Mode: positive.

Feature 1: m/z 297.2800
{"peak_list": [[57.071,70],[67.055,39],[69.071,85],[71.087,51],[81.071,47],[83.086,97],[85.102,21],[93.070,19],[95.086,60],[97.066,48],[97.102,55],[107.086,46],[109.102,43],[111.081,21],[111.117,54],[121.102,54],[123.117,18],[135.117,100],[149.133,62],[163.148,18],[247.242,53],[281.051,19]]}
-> Fragment formulas: 135.117 C10H15+, 83.086 C6H11+, 69.071 C5H9+, 57.071 C4H9+. Tentatively the lipid FA 18:1 methyl ester (C19H36O2, [M+H]+). RT 10.6 min.

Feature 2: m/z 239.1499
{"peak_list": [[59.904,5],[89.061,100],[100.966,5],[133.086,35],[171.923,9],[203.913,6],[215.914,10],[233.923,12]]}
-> Main product ions: 133.086 C6H13O3+, 89.061 C4H9O2+. Likely pentaethylene glycol, OCCOCCOCCOCCOCCO (C10H22O6, [M+H]+). RT 8.2 min.
Candidates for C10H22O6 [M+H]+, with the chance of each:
pentaethylene glycol, OCCOCCOCCOCCOCCO (0.78)
none of these (0.22)

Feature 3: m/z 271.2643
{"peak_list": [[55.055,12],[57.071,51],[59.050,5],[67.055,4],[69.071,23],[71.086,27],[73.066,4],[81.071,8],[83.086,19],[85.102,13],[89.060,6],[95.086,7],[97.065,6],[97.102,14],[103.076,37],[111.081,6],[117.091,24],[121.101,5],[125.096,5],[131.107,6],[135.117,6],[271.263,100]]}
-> Fragments with one fitting formula: 117.091 C6H13O2+, 103.076 C5H11O2+, 71.086 C5H11+. RT 10.6 min.

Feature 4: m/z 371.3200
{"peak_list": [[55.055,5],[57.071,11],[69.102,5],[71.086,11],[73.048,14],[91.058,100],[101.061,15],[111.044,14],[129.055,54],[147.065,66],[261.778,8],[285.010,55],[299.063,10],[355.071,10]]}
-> Fragments with one fitting formula: 129.055 C6H9O3+, 111.044 C6H7O2+, 101.061 C5H9O2+. RT 9.1 min.

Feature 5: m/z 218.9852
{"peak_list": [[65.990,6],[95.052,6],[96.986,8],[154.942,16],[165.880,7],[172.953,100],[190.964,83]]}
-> Likely inorganic or metal-containing ion. RT 10.8 min.

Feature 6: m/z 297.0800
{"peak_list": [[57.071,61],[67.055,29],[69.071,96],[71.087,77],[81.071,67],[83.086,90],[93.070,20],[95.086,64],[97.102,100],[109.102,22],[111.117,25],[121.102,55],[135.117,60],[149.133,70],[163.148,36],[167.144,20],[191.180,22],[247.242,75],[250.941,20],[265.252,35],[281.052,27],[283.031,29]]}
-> Fragments with one fitting formula: 97.102 C7H13+, 83.086 C6H11+, 81.071 C6H9+. RT 10.8 min.

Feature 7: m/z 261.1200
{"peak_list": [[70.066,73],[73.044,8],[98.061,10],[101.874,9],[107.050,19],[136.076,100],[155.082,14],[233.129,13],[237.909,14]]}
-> Ranked ion formulas (unconfirmed): C9H17N4O5+ 0.15. Fragments with one fitting formula: 136.076 C8H10NO+, 107.050 C7H7O+, 70.066 C4H8N+. RT 8.8 min.

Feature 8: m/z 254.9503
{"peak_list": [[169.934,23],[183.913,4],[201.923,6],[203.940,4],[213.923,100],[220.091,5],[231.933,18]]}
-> Likely inorganic or metal-containing ion. RT 8.9 min.

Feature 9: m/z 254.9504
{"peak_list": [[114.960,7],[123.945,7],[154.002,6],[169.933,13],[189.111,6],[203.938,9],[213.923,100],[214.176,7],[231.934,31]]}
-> Likely inorganic or metal-containing ion. RT 9.6 min.

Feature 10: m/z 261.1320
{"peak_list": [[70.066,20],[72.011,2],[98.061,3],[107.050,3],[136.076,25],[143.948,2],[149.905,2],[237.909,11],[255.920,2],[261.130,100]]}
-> Fragments with one fitting formula: 107.050 C7H7O+, 70.066 C4H8N+. RT 8.6 min.

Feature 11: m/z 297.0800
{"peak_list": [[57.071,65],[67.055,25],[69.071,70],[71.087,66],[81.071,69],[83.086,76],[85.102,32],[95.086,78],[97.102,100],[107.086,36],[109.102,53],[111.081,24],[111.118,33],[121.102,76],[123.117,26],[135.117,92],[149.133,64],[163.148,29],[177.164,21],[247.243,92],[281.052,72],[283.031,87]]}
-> Fragments with one fitting formula: 135.117 C10H15+, 97.102 C7H13+, 95.086 C7H11+. RT 8.1 min.

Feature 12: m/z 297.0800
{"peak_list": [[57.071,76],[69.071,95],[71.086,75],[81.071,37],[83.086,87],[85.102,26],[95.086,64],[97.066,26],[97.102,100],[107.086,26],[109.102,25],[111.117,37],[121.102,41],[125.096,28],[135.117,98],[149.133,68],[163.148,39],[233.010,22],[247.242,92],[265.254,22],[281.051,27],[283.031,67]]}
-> Fragments with one fitting formula: 97.102 C7H13+, 83.086 C6H11+, 69.071 C5H9+. RT 10.0 min.

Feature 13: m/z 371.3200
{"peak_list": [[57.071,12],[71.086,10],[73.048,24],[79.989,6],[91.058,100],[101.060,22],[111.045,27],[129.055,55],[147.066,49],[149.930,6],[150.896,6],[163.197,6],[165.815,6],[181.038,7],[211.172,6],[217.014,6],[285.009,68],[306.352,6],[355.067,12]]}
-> Fragments with one fitting formula: 111.045 C6H7O2+, 101.060 C5H9O2+, 71.086 C5H11+. RT 9.9 min.

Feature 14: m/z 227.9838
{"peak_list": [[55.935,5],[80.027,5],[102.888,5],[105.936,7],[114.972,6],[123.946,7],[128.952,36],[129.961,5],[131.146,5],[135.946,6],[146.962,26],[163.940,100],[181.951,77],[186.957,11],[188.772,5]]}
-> Likely inorganic or metal-containing ion. RT 9.8 min.

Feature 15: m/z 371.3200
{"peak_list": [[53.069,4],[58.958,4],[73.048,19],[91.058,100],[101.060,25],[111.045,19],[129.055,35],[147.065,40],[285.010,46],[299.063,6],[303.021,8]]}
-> Fragments with one fitting formula: 111.045 C6H7O2+, 101.060 C5H9O2+. RT 8.4 min.

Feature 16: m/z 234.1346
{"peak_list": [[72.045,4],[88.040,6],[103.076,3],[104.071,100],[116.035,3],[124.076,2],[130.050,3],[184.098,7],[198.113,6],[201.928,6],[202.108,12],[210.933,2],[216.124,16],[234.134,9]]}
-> Fragments: 216.124 C10H18NO4+, 202.108 C9H16NO4+, 104.071 C4H10NO2+. Tentatively Methyl pantothenate, COC(=O)CCNC(=O)C(O)C(C)(C)CO (C10H19NO5, [M+H]+). Likely class: Carboxylic acids and derivatives. RT 10.5 min.
Candidates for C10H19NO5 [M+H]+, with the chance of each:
Methyl pantothenate, COC(=O)CCNC(=O)C(O)C(C)(C)CO (0.67)
none of these (0.33)

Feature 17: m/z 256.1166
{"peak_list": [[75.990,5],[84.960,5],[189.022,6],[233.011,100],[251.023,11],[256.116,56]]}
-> Composition C10H19NNaO5+; not identified further. This ion alone may not settle the call. Much of the strong signal is not assigned to this ion. RT 10.1 min.

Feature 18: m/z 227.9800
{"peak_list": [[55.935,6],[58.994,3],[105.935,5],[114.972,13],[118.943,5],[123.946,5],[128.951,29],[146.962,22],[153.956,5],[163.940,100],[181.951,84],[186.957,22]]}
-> Likely inorganic or metal-containing ion. RT 10.7 min.

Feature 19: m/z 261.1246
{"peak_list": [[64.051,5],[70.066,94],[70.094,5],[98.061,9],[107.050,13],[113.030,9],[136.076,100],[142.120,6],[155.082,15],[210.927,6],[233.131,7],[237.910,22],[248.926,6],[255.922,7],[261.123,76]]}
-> Fragments with one fitting formula: 107.050 C7H7O+, 98.061 C5H8NO+. RT 9.0 min.

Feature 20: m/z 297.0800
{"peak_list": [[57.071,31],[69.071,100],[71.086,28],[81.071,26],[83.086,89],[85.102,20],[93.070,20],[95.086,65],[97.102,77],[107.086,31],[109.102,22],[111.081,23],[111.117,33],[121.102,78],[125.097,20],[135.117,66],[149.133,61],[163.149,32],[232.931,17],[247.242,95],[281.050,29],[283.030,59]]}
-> Fragments with one fitting formula: 121.102 C9H13+, 83.086 C6H11+, 69.071 C5H9+. RT 9.3 min.

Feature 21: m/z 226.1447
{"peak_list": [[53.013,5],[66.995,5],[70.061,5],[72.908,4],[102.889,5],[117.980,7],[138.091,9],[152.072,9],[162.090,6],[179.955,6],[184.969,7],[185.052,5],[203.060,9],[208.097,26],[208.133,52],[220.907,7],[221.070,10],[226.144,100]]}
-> Composition C12H20NO3+; not identified further. A better scan would help confirm this. RT 10.8 min.

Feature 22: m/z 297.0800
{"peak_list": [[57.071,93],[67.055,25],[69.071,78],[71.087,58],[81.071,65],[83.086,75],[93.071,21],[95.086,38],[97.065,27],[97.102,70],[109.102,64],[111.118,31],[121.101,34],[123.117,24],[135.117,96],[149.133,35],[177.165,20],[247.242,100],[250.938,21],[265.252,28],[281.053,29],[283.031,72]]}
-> Fragments with one fitting formula: 135.117 C10H15+, 83.086 C6H11+, 69.071 C5H9+. RT 8.6 min.

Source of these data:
Organism: Streptomyces coelicolor
Mass spectrometer: Diones UltiMate 3000
Preparation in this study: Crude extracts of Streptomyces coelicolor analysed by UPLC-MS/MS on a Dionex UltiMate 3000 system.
Title: Streptomyces data August 2019
Accession: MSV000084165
